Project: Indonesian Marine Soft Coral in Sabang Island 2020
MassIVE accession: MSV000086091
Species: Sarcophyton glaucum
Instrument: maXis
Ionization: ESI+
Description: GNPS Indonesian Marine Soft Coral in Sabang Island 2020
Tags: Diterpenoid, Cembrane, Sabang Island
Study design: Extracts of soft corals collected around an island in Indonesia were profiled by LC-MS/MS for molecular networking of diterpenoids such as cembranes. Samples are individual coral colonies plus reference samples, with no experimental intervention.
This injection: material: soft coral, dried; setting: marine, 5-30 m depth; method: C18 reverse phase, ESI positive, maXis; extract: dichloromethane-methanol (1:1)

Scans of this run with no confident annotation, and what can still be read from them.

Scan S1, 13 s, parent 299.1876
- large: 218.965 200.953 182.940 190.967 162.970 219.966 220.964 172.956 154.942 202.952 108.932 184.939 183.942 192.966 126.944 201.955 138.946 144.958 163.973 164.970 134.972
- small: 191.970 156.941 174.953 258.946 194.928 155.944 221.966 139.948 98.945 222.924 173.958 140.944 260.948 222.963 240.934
Reads as inorganic or metal-containing ion.

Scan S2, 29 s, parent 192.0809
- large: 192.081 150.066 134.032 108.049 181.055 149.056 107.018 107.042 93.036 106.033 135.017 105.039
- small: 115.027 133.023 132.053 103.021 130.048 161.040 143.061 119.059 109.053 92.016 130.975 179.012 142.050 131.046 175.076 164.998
No annotation.

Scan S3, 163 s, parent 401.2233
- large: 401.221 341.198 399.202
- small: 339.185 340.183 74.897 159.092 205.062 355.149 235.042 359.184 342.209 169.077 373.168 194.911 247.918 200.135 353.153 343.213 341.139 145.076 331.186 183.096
Fragments with one fitting formula: 159.092 C10H11N2+, 145.076 C9H9N2+.

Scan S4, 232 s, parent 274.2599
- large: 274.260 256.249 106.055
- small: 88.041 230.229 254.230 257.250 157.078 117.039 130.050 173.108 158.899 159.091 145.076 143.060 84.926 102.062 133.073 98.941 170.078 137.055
Mass differences fit H2O to 256.249.

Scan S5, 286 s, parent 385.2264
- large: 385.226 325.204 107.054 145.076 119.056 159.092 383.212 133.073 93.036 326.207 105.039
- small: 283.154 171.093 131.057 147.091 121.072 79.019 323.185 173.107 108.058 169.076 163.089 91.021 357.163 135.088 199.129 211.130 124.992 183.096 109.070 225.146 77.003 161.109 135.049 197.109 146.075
Mass differences fit C2H4O2 to 325.204. Fragments with one fitting formula: 173.107 C11H13N2+, 169.076 C11H9N2+, 159.092 C10H11N2+, 145.076 C9H9N2+.

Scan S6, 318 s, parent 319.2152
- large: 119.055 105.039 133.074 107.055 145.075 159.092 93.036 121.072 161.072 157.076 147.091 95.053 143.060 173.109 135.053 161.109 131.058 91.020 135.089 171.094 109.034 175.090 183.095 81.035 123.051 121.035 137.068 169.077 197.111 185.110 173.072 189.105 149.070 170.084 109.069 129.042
Fragments with one fitting formula: 157.076 C10H9N2+.

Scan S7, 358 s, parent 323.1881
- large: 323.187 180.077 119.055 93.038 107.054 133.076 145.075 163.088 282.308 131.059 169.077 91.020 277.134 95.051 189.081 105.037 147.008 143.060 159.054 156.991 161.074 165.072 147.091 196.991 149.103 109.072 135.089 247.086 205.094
Fragments with one fitting formula: 143.060 C9H7N2+, 133.076 C8H9N2+.

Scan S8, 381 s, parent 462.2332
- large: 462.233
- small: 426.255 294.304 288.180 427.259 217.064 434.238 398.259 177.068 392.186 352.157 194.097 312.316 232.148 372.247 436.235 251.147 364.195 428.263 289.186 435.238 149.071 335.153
Mass differences fit CO to 434.238, HCl to 426.255.
